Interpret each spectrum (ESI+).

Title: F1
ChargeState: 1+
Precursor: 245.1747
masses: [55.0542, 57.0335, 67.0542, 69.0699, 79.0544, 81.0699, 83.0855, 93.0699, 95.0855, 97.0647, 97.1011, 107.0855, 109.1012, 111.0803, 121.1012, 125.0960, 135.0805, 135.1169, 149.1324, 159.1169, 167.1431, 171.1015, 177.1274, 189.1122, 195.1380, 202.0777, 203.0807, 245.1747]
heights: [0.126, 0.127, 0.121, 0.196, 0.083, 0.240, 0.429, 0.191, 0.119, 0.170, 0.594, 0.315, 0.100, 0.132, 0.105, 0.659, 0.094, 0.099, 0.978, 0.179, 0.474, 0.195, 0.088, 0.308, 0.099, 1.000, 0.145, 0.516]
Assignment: C13H25O4+; most likely C13H24O4 as [M+H]+. No structure assigned. Retention time: 602 s.
Fragment ions: m/z 55.0542 C4H7+; m/z 57.0335 C3H5O+; m/z 67.0542 C5H7+; m/z 69.0699 C5H9+; m/z 79.0544 C6H7+; m/z 81.0699 C6H9+; m/z 83.0855 C6H11+; m/z 93.0699 C7H9+; m/z 95.0855 C7H11+; m/z 97.0647 C6H9O+; m/z 97.1011 C7H13+; m/z 107.0855 C8H11+; m/z 109.1012 C8H13+; m/z 111.0803 C7H11O+; m/z 125.0960 C8H13O+; m/z 135.1169 C10H15+; m/z 149.1324 C11H17+ (loss of C2H8O4); m/z 159.1169 C12H15+ (loss of CH10O4); m/z 167.1431 C11H19O+ (loss of C2H6O3); m/z 171.1015 C9H15O3+ (loss of C4H10O); m/z 177.1274 C12H17O+ (loss of CH8O3); m/z 189.1122 C9H17O4+ (loss of C4H8); m/z 195.1380 C12H19O2+ (loss of CH6O2); m/z 245.1747 C13H25O4+ (precursor)
Ranked candidates for C13H24O4 [M+H]+: 12-methoxy-12-oxododecanoic acid, COC(=O)CCCCCCCCCCC(=O)O: 15%; Brassylic acid, O=C(O)CCCCCCCCCCCC(=O)O: 3%; something else: 82%

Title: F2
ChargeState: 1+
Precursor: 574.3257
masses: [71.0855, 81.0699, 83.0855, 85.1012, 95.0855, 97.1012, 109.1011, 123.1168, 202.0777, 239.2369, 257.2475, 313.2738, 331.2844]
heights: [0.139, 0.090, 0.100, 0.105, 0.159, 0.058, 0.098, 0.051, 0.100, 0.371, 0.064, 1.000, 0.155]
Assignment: Tentatively the lipid SQMG 16:0 (C25H48O11S, [M+NH4]+). Retention time: 594 s.
Fragment ions: m/z 71.0855 C5H11+; m/z 81.0699 C6H9+; m/z 83.0855 C6H11+; m/z 85.1012 C6H13+; m/z 95.0855 C7H11+; m/z 97.1012 C7H13+; m/z 109.1011 C8H13+; m/z 239.2369 C16H31O+; m/z 257.2475 C16H33O2+; m/z 313.2738 C19H37O3+; m/z 331.2844 C19H39O4+

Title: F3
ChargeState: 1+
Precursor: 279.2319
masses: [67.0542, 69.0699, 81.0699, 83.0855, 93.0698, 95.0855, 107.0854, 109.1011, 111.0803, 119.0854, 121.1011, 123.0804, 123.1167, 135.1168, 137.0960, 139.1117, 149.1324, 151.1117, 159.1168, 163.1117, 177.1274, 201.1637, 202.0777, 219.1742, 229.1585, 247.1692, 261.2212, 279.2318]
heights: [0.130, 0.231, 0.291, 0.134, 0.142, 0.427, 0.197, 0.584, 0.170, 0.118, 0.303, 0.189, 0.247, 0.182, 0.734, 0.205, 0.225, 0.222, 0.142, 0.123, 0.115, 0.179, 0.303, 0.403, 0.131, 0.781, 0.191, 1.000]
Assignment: The ion is C18H31O2+. Retention time: 586 s.
Fragment ions: m/z 67.0542 C5H7+; m/z 69.0699 C5H9+; m/z 81.0699 C6H9+; m/z 83.0855 C6H11+; m/z 93.0698 C7H9+; m/z 95.0855 C7H11+; m/z 107.0854 C8H11+; m/z 109.1011 C8H13+; m/z 111.0803 C7H11O+; m/z 119.0854 C9H11+; m/z 135.1168 C10H15+; m/z 139.1117 C9H15O+; m/z 149.1324 C11H17+; m/z 151.1117 C10H15O+; m/z 163.1117 C11H15O+; m/z 177.1274 C12H17O+; m/z 201.1637 C15H21+ (loss of C3H10O2); m/z 219.1742 C15H23O+ (loss of C3H8O); m/z 261.2212 C18H29O+ (loss of H2O); m/z 279.2318 C18H31O2+ (precursor)

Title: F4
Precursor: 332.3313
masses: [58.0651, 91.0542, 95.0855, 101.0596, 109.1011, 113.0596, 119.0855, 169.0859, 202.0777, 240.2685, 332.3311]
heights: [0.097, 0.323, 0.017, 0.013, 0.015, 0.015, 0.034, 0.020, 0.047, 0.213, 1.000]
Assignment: Tentatively Benzyl-dimethyl-tetradecylammonium, CCCCCCCCCCCCCC[N+](C)(C)Cc1ccccc1 or a related isomer (C23H42N, [M]+). Retention time: 597 s.
Fragment ions: m/z 58.0651 C3H8N+; m/z 91.0542 C7H7+; m/z 95.0855 C7H11+; m/z 109.1011 C8H13+; m/z 119.0855 C9H11+; m/z 240.2685 C16H34N+ (loss of C7H8); m/z 332.3311 C23H42N+ (precursor)
Ranked candidates for C23H42N [M]+: Benzyl-dimethyl-tetradecylammonium, CCCCCCCCCCCCCC[N+](C)(C)Cc1ccccc1: 64%; something else: 36%

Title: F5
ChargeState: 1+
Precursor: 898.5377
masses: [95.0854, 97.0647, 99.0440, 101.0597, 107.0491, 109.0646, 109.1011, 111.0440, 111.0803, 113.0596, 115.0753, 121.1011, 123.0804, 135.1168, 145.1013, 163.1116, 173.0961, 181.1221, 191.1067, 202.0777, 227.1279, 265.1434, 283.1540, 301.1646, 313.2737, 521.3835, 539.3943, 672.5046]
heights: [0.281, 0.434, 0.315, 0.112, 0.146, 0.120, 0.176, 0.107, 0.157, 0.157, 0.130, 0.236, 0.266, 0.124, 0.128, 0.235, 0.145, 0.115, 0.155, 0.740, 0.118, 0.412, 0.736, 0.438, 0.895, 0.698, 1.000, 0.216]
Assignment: Best ion formula, uncertain: C43H80NO18+. A better scan would help confirm this. Retention time: 589 s.
Fragment ions: m/z 95.0854 C7H11+; m/z 97.0647 C6H9O+; m/z 99.0440 C5H7O2+; m/z 101.0597 C5H9O2+; m/z 107.0491 C7H7O+; m/z 109.0646 C7H9O+; m/z 109.1011 C8H13+; m/z 111.0440 C6H7O2+; m/z 111.0803 C7H11O+; m/z 113.0596 C6H9O2+; m/z 115.0753 C6H11O2+; m/z 135.1168 C10H15+; m/z 145.1013 C11H13+; m/z 163.1116 C11H15O+; m/z 173.0961 C12H13O+; m/z 181.1221 C11H17O2+; m/z 191.1067 C12H15O2+; m/z 227.1279 C12H19O4+; m/z 265.1434 C15H21O4+; m/z 283.1540 C15H23O5+; m/z 301.1646 C15H25O6+; m/z 313.2737 C19H37O3+; m/z 521.3835 C31H53O6+; m/z 539.3943 C31H55O7+; m/z 672.5046 C37H70NO9+

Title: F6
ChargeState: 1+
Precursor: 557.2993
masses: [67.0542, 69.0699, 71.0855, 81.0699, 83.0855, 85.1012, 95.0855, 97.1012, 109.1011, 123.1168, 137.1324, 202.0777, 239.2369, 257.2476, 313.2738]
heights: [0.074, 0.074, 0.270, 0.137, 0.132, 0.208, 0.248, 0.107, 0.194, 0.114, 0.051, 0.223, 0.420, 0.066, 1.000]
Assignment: Probably SQMG 16:0, C25H48O11S, as [M+H]+. Retention time: 595 s.
Fragment ions: m/z 67.0542 C5H7+; m/z 69.0699 C5H9+; m/z 71.0855 C5H11+; m/z 81.0699 C6H9+; m/z 83.0855 C6H11+; m/z 85.1012 C6H13+; m/z 95.0855 C7H11+; m/z 97.1012 C7H13+; m/z 109.1011 C8H13+; m/z 137.1324 C10H17+; m/z 239.2369 C16H31O+; m/z 257.2476 C16H33O2+; m/z 313.2738 C19H37O3+

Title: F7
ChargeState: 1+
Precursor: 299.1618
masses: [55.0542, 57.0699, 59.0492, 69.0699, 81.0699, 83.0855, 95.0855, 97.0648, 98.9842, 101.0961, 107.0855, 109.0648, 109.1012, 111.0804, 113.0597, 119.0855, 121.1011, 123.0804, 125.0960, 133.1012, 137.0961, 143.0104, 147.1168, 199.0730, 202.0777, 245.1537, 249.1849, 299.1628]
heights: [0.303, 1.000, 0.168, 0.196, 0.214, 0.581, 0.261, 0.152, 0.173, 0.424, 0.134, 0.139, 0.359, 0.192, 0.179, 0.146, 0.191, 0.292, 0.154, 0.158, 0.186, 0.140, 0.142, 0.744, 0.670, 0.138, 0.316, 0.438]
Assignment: [M+H]+ of C12H27O6P; probably Bis(2-butoxyethyl) hydrogen phosphate, CCCCOCCOP(=O)(O)OCCOCCCC or a near isomer. Class: Organic phosphoric acids and derivatives. Retention time: 601 s.
Fragment ions: m/z 55.0542 C4H7+; m/z 57.0699 C4H9+; m/z 59.0492 C3H7O+; m/z 69.0699 C5H9+; m/z 81.0699 C6H9+; m/z 83.0855 C6H11+; m/z 95.0855 C7H11+; m/z 97.0648 C6H9O+; m/z 98.9842 H4O4P+; m/z 101.0961 C6H13O+; m/z 107.0855 C8H11+; m/z 109.0648 C7H9O+; m/z 109.1012 C8H13+; m/z 111.0804 C7H11O+; m/z 113.0597 C6H9O2+; m/z 119.0855 C9H11+; m/z 125.0960 C8H13O+; m/z 133.1012 C10H13+; m/z 143.0104 C2H8O5P+; m/z 147.1168 C11H15+; m/z 199.0730 C6H16O5P+; m/z 299.1628 C12H28O6P+ (precursor)
Ranked candidates for C12H27O6P [M+H]+: Bis(2-butoxyethyl) hydrogen phosphate, CCCCOCCOP(=O)(O)OCCOCCCC: 49%; bis[2-(2-methylpropoxy)ethyl] hydrogen phosphate, CC(C)COCCOP(=O)(O)OCCOCC(C)C: 3%; something else: 48%

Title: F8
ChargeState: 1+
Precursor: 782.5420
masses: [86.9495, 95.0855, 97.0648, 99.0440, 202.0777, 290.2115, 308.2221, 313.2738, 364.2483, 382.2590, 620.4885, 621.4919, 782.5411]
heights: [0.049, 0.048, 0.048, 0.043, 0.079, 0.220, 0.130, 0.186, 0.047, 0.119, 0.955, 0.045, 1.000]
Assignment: Precursor loses C6H10O5 to 620.4885. Small ions: 97.0648 C6H9O+, 95.0855 C7H11+. Retention time: 599 s.

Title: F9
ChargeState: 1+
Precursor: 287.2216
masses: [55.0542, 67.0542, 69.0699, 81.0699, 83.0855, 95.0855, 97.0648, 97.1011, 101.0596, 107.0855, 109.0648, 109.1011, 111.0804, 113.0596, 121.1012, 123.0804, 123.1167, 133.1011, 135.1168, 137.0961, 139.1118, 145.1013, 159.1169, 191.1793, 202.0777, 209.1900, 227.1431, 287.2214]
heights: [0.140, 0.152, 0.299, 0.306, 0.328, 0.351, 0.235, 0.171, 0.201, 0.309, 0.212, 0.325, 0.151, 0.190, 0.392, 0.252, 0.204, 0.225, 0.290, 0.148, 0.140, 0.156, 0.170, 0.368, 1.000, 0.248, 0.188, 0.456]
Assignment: C16H31O4+; most likely C16H30O4 as [M+H]+. No structure assigned. Retention time: 602 s.
Fragment ions: m/z 55.0542 C4H7+; m/z 67.0542 C5H7+; m/z 69.0699 C5H9+; m/z 81.0699 C6H9+; m/z 83.0855 C6H11+; m/z 95.0855 C7H11+; m/z 97.0648 C6H9O+; m/z 97.1011 C7H13+; m/z 101.0596 C5H9O2+; m/z 107.0855 C8H11+; m/z 109.0648 C7H9O+; m/z 109.1011 C8H13+; m/z 111.0804 C7H11O+; m/z 113.0596 C6H9O2+; m/z 133.1011 C10H13+; m/z 135.1168 C10H15+; m/z 139.1118 C9H15O+; m/z 145.1013 C11H13+; m/z 191.1793 C14H23+ (loss of C2H8O4); m/z 209.1900 C14H25O+ (loss of C2H6O3); m/z 287.2214 C16H31O4+ (precursor)

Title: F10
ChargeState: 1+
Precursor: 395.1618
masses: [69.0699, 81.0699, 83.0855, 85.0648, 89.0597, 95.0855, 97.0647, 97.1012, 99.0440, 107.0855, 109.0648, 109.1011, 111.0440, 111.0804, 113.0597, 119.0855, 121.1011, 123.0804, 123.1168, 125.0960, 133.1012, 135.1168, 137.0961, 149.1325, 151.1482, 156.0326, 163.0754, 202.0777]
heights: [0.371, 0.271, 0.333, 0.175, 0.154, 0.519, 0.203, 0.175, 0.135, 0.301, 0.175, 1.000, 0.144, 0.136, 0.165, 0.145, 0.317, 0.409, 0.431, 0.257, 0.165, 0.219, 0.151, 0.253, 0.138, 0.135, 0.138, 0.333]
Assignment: C20H28O6P+; most likely C20H27O6P as [M+H]+. No structure assigned. A better scan would help confirm this. Retention time: 587 s.
Fragment ions: m/z 69.0699 C5H9+; m/z 81.0699 C6H9+; m/z 83.0855 C6H11+; m/z 85.0648 C5H9O+; m/z 89.0597 C4H9O2+; m/z 95.0855 C7H11+; m/z 97.0647 C6H9O+; m/z 97.1012 C7H13+; m/z 99.0440 C5H7O2+; m/z 107.0855 C8H11+; m/z 109.0648 C7H9O+; m/z 109.1011 C8H13+; m/z 111.0440 C6H7O2+; m/z 111.0804 C7H11O+; m/z 113.0597 C6H9O2+; m/z 119.0855 C9H11+; m/z 125.0960 C8H13O+; m/z 133.1012 C10H13+; m/z 135.1168 C10H15+; m/z 149.1325 C11H17+; m/z 151.1482 C11H19+; m/z 163.0754 C10H11O2+
Ranked candidates for C20H27O6P [M+H]+: CCCCOCCOCCOP(=O)(Oc1ccccc1)Oc1ccccc1 (in silico): 16%; something else: 84%

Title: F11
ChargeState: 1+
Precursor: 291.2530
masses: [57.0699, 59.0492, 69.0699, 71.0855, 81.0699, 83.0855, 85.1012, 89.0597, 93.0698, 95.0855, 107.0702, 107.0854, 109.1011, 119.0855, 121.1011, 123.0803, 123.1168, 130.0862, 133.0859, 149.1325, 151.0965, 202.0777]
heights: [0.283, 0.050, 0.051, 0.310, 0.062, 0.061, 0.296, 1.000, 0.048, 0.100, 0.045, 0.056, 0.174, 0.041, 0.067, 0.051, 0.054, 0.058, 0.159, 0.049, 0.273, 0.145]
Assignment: Tentatively 2-[2-(2-decoxyethoxy)ethoxy]ethanol, CCCCCCCCCCOCCOCCOCCO or a related isomer (C16H34O4, [M+H]+). Class: Organooxygen compounds. Retention time: 596 s.
Fragment ions: m/z 57.0699 C4H9+; m/z 59.0492 C3H7O+; m/z 69.0699 C5H9+; m/z 71.0855 C5H11+; m/z 81.0699 C6H9+; m/z 83.0855 C6H11+; m/z 85.1012 C6H13+; m/z 93.0698 C7H9+; m/z 95.0855 C7H11+; m/z 107.0702 C4H11O3+; m/z 107.0854 C8H11+; m/z 109.1011 C8H13+; m/z 119.0855 C9H11+; m/z 149.1325 C11H17+; m/z 151.0965 C6H15O4+
Ranked candidates for C16H34O4 [M+H]+: 2-[2-(2-decoxyethoxy)ethoxy]ethanol, CCCCCCCCCCOCCOCCOCCO: 66%; 2-[2-(2-decan-2-yloxyethoxy)ethoxy]ethanol, CCCCCCCCC(C)OCCOCCOCCO: 7%; something else: 27%

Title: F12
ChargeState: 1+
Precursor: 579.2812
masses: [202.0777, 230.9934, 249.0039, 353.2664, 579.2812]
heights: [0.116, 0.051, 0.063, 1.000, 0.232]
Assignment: Probably SQMG 16:0, C25H48O11S, as [M+Na]+. Retention time: 596 s.
Fragment ions: m/z 230.9934 C6H8NaO6S+; m/z 249.0039 C6H10NaO7S+; m/z 353.2664 C19H38NaO4+; m/z 579.2812 C25H48NaO11S+ (precursor)

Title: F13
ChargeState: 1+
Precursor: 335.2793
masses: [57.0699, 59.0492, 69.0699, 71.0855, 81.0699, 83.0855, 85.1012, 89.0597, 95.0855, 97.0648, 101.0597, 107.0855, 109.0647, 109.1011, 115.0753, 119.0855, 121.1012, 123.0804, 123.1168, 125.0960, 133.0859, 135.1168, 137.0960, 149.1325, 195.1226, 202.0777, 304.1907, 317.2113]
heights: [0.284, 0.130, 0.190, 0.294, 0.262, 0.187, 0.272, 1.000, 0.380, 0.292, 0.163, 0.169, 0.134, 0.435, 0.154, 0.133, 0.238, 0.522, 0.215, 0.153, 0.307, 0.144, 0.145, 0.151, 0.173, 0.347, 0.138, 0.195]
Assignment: Tentatively 2-[2-[2-(2-decoxyethoxy)ethoxy]ethoxy]ethanol, CCCCCCCCCCOCCOCCOCCOCCO or a related isomer (C18H38O5, [M+H]+). Class: Organooxygen compounds. A better scan would help confirm this. Retention time: 596 s.
Fragment ions: m/z 57.0699 C4H9+; m/z 59.0492 C3H7O+; m/z 69.0699 C5H9+; m/z 71.0855 C5H11+; m/z 81.0699 C6H9+; m/z 83.0855 C6H11+; m/z 85.1012 C6H13+; m/z 95.0855 C7H11+; m/z 97.0648 C6H9O+; m/z 101.0597 C5H9O2+; m/z 107.0855 C8H11+; m/z 109.0647 C7H9O+; m/z 109.1011 C8H13+; m/z 115.0753 C6H11O2+; m/z 119.0855 C9H11+; m/z 125.0960 C8H13O+; m/z 135.1168 C10H15+; m/z 149.1325 C11H17+; m/z 195.1226 C8H19O5+
Ranked candidates for C18H38O5 [M+H]+: 2-[2-[2-(2-decoxyethoxy)ethoxy]ethoxy]ethanol, CCCCCCCCCCOCCOCCOCCOCCO: 64%; something else: 36%

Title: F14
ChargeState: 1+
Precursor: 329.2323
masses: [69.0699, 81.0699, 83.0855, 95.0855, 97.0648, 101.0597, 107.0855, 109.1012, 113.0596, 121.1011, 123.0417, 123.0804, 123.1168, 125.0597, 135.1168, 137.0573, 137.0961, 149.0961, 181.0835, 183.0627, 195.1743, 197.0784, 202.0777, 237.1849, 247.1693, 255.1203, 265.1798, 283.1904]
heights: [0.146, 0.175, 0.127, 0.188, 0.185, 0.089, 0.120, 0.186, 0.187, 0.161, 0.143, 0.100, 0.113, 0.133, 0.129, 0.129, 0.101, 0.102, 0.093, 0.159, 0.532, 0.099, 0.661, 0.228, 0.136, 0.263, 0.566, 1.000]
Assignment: C18H33O5+; most likely C18H32O5 as [M+H]+. No structure assigned. A better scan would help confirm this. Retention time: 599 s.
Fragment ions: m/z 69.0699 C5H9+; m/z 81.0699 C6H9+; m/z 83.0855 C6H11+; m/z 95.0855 C7H11+; m/z 97.0648 C6H9O+; m/z 101.0597 C5H9O2+; m/z 107.0855 C8H11+; m/z 109.1012 C8H13+; m/z 113.0596 C6H9O2+; m/z 125.0597 C7H9O2+; m/z 135.1168 C10H15+; m/z 149.0961 C10H13O+; m/z 195.1743 C13H23O+; m/z 237.1849 C15H25O2+ (loss of C3H8O3); m/z 247.1693 C16H23O2+ (loss of C2H10O3); m/z 265.1798 C16H25O3+ (loss of C2H8O2); m/z 283.1904 C16H27O4+ (loss of C2H6O)

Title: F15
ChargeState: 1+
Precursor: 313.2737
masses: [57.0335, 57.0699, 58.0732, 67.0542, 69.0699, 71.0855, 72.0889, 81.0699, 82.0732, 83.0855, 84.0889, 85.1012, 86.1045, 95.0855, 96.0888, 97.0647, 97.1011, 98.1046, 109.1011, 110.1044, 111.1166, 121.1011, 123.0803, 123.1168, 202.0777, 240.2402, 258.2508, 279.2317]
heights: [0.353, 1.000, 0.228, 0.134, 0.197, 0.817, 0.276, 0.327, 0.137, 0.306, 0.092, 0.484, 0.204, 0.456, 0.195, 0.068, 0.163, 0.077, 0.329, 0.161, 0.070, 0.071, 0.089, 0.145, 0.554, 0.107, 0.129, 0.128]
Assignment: Probably MG 16:0, C19H38O4, as [M+H-H2O]+. Retention time: 586 s.
Fragment ions: m/z 57.0335 C3H5O+; m/z 57.0699 C4H9+; m/z 67.0542 C5H7+; m/z 69.0699 C5H9+; m/z 71.0855 C5H11+; m/z 81.0699 C6H9+; m/z 83.0855 C6H11+; m/z 85.1012 C6H13+; m/z 95.0855 C7H11+; m/z 97.0647 C6H9O+; m/z 97.1011 C7H13+; m/z 109.1011 C8H13+; m/z 111.1166 C8H15+; m/z 279.2317 C18H31O2+ (loss of CH6O)

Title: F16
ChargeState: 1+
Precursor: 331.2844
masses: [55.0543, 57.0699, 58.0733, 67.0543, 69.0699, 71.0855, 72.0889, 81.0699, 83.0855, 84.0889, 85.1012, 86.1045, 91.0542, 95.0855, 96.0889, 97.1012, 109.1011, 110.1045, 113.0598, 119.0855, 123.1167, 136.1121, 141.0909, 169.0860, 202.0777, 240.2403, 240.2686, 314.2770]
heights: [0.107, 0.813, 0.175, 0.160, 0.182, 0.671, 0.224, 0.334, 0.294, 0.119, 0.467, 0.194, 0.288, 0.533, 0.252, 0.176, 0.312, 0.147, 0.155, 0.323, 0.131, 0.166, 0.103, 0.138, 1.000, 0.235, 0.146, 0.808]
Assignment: The ion is C19H39O4+. Retention time: 586 s.
Fragment ions: m/z 55.0543 C4H7+; m/z 57.0699 C4H9+; m/z 67.0543 C5H7+; m/z 69.0699 C5H9+; m/z 71.0855 C5H11+; m/z 81.0699 C6H9+; m/z 83.0855 C6H11+; m/z 85.1012 C6H13+; m/z 91.0542 C7H7+; m/z 95.0855 C7H11+; m/z 97.1012 C7H13+; m/z 109.1011 C8H13+; m/z 113.0598 C6H9O2+; m/z 119.0855 C9H11+; m/z 141.0909 C8H13O2+

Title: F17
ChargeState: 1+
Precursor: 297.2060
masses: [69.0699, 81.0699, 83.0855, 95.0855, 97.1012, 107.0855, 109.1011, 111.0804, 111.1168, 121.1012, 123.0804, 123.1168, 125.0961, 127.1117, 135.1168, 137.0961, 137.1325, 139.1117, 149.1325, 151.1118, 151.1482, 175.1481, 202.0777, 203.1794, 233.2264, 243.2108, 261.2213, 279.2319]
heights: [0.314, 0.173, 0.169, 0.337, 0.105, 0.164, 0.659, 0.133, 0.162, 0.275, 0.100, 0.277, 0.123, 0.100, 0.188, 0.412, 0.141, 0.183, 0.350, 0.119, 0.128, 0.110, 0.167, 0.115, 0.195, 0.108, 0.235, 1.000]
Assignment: The ion is C17H29O4+. Retention time: 593 s.
Fragment ions: m/z 69.0699 C5H9+; m/z 81.0699 C6H9+; m/z 83.0855 C6H11+; m/z 95.0855 C7H11+; m/z 97.1012 C7H13+; m/z 107.0855 C8H11+; m/z 109.1011 C8H13+; m/z 111.0804 C7H11O+; m/z 111.1168 C8H15+; m/z 125.0961 C8H13O+; m/z 127.1117 C8H15O+; m/z 135.1168 C10H15+; m/z 137.1325 C10H17+; m/z 139.1117 C9H15O+; m/z 149.1325 C11H17+; m/z 151.1118 C10H15O+; m/z 151.1482 C11H19+; m/z 175.1481 C13H19+; m/z 203.1794 C15H23+ (loss of C2H6O4)

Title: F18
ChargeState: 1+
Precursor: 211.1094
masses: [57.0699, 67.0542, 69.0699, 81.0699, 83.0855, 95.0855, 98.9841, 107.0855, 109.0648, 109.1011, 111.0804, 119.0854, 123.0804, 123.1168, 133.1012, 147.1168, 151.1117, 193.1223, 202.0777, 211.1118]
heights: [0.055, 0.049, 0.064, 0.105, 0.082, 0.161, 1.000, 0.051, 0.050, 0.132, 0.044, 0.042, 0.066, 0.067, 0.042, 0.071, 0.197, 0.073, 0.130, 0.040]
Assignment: Tentatively Di-n-butyl phosphate, CCCCOP(=O)(O)OCCCC or a related isomer (C8H19O4P, [M+H]+). Class: Organic phosphoric acids and derivatives. Retention time: 586 s.
Fragment ions: m/z 57.0699 C4H9+; m/z 67.0542 C5H7+; m/z 69.0699 C5H9+; m/z 81.0699 C6H9+; m/z 83.0855 C6H11+; m/z 95.0855 C7H11+; m/z 98.9841 H4O4P+; m/z 107.0855 C8H11+; m/z 109.0648 C7H9O+; m/z 109.1011 C8H13+; m/z 111.0804 C7H11O+; m/z 211.1118 C8H20O4P+ (precursor)
Ranked candidates for C8H19O4P [M+H]+: Di-n-butyl phosphate, CCCCOP(=O)(O)OCCCC: 36%; something else: 64%

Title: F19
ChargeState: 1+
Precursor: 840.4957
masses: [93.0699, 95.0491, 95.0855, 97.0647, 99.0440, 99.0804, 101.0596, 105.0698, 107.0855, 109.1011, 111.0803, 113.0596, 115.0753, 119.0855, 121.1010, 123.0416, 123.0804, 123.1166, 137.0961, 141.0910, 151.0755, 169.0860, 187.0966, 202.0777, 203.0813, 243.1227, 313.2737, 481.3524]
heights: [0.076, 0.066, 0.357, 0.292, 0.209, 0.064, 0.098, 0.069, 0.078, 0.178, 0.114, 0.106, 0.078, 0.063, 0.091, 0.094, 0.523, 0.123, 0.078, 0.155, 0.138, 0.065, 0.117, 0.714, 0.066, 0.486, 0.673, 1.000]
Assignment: C40H74NO17+; most likely C40H70O17 as [M+NH4]+. No structure assigned. A better scan would help confirm this. Retention time: 601 s.
Fragment ions: m/z 93.0699 C7H9+; m/z 95.0491 C6H7O+; m/z 95.0855 C7H11+; m/z 97.0647 C6H9O+; m/z 99.0440 C5H7O2+; m/z 99.0804 C6H11O+; m/z 101.0596 C5H9O2+; m/z 105.0698 C8H9+; m/z 107.0855 C8H11+; m/z 109.1011 C8H13+; m/z 111.0803 C7H11O+; m/z 113.0596 C6H9O2+; m/z 115.0753 C6H11O2+; m/z 119.0855 C9H11+; m/z 141.0910 C8H13O2+; m/z 151.0755 C9H11O2+; m/z 169.0860 C9H13O3+; m/z 187.0966 C9H15O4+; m/z 243.1227 C12H19O5+; m/z 313.2737 C19H37O3+; m/z 481.3524 C28H49O6+

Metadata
Source given for the study: environmental samples
Extract: PPL solid-phase extraction
Material: algae extract 45% in marine DOM
Method: laboratory 19
Project: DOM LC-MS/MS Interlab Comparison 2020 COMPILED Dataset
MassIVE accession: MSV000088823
